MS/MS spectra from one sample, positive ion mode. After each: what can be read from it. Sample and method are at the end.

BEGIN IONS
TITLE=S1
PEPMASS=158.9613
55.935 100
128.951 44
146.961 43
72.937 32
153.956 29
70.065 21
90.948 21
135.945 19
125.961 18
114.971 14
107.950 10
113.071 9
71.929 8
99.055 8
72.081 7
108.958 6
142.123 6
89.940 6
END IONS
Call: Likely inorganic or metal-containing ion. Elutes at 67 s.

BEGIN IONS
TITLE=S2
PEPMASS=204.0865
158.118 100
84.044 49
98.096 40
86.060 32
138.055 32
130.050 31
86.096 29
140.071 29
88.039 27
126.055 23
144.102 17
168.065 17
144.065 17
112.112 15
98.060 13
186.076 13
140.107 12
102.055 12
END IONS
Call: C8H14NO5+; most likely C8H13NO5 as [M+H]+. No structure assigned. Elutes at 67 s.
Peaks:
  m/z 186.076 C8H12NO4+ (loss of H2O)
  m/z 168.065 C8H10NO3+ (loss of 2 H2O)
  m/z 144.065 C6H10NO3+ (loss of C2H4O2)
  m/z 140.071 C7H10NO2+ (loss of CH2O2 + H2O)
  m/z 138.055 C7H8NO2+ (loss of CH6O3)
  m/z 130.050 C5H8NO3+ (loss of C3H6O2)
  m/z 126.055 C6H8NO2+ (loss of C2H6O3)
  m/z 102.055 C4H8NO2+
  m/z 98.096 C6H12N+
  m/z 98.060 C5H8NO+
  m/z 88.039 C3H6NO2+
  m/z 86.096 C5H12N+
  m/z 86.060 C4H8NO+
  m/z 84.044 C4H6NO+
Candidates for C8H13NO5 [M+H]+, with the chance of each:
  0.24 2-(propanoylamino)pentanedioic acid, CCC(=O)NC(CCC(=O)O)C(=O)O
  0.76 not listed

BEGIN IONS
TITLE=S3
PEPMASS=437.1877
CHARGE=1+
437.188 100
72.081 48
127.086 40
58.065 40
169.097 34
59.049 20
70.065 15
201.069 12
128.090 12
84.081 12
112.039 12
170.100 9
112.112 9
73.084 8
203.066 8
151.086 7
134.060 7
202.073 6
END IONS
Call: By mass alone: 169.097 C8H13N2O2+, 151.086 C8H11N2O+, 127.086 C6H11N2O+, 112.112 C7H14N+, 112.039 C5H6NO2+, 84.081 C5H10N+, 72.081 C4H10N+, 70.065 C4H8N+, 59.049 C3H7O+, 58.065 C3H8N+. Ranked ion formulas (unconfirmed): C16H29N4O10+ 0.35. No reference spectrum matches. Elutes at 66 s.

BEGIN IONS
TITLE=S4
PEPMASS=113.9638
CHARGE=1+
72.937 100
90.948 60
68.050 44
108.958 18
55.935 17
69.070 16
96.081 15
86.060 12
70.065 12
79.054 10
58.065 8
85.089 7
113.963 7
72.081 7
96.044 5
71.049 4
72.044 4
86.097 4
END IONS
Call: Probably not a sample metabolite as such: iron adduct ion, FeC2H4NO+. Elutes at 70 s.

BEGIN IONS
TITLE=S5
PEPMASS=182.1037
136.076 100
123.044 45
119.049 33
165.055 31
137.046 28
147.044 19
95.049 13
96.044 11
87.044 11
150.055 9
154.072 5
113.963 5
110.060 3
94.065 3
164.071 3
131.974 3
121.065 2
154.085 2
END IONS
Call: Best ion formula, uncertain: C7H12N5O+. Another ion of the same compound would help confirm this. Elutes at 70 s.

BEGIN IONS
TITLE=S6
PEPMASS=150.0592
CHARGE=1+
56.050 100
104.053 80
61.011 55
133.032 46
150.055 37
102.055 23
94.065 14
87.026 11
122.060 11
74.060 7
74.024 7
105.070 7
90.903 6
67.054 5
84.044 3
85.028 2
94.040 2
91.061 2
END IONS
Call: Neutral losses: NH3 to 133.032, CH2O2 to 104.053, CH4S to 102.055. By mass alone: 102.055 C4H8NO2+, 74.060 C3H8NO+, 74.024 C2H4NO2+, 56.050 C3H6N+. Formula: undetermined. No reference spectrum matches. Elutes at 69 s.

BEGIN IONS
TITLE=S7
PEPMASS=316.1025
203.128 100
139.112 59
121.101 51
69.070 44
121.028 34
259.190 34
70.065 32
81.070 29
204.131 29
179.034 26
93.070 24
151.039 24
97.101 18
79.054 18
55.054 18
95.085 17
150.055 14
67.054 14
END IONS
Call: The ion is C13H18NO8+. A better scan would help confirm this. Elutes at 69 s.
Peaks:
  m/z 179.034 C9H7O4+
  m/z 151.039 C8H7O3+
  m/z 150.055 C8H8NO2+
  m/z 139.112 C9H15O+
  m/z 121.101 C9H13+
  m/z 121.028 C7H5O2+
  m/z 97.101 C7H13+
  m/z 95.085 C7H11+
  m/z 93.070 C7H9+
  m/z 81.070 C6H9+
  m/z 79.054 C6H7+
  m/z 70.065 C4H8N+
  m/z 69.070 C5H9+
  m/z 67.054 C5H7+
  m/z 55.054 C4H7+
Candidates, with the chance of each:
  0.18 N-Acetyl-9-O-acetylneuraminic acid, CC(=O)NC1C(O)CC(O)(C(=O)O)OC1C(O)C(O)COC(C)=O as [M+H-2H2O]+
  0.12 5-N-Acetyl-9-O-acetyl-2-deoxy-2,3-didehydro-neuraminic acid, CC(=O)NC1C(O)C=C(C(=O)O)OC1C(O)C(O)COC(C)=O as [M+H-H2O]+
  0.03 CC(=O)NC1C(O)CC2(OC(C)=O)OC1C(C(O)CO)OC2=O as [M+H-H2O]+
  0.67 not listed

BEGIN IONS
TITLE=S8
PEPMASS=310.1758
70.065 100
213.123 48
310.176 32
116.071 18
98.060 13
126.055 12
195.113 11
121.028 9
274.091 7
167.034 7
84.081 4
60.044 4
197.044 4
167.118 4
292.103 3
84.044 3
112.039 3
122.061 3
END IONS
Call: [M+H]+ of C15H23N3O4; probably Pro-Pro-Pro, O=C(O)C1CCCN1C(=O)C1CCCN1C(=O)C1CCCN1 or a near isomer. Elutes at 69 s.
Peaks:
  m/z 310.176 precursor
  m/z 213.123 C10H17N2O3+ (loss of C5H7NO)
  m/z 195.113 C10H15N2O2+
  m/z 167.034 C8H7O4+
  m/z 126.055 C6H8NO2+
  m/z 121.028 C7H5O2+
  m/z 116.071 C5H10NO2+
  m/z 98.060 C5H8NO+
  m/z 84.081 C5H10N+
  m/z 70.065 C4H8N+
Candidates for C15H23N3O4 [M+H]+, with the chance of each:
  0.77 Pro-Pro-Pro, O=C(O)C1CCCN1C(=O)C1CCCN1C(=O)C1CCCN1
  0.23 not listed

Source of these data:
Organism or sample type: Mus musculus
Acquired on: Q Exactive
Preparation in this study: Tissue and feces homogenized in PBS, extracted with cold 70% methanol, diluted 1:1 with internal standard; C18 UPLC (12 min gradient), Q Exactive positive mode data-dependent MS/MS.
Genotype: Baat knockout
Extract: 70% methanol
Material: feces
Title: BAAT knockout mouse metabolome
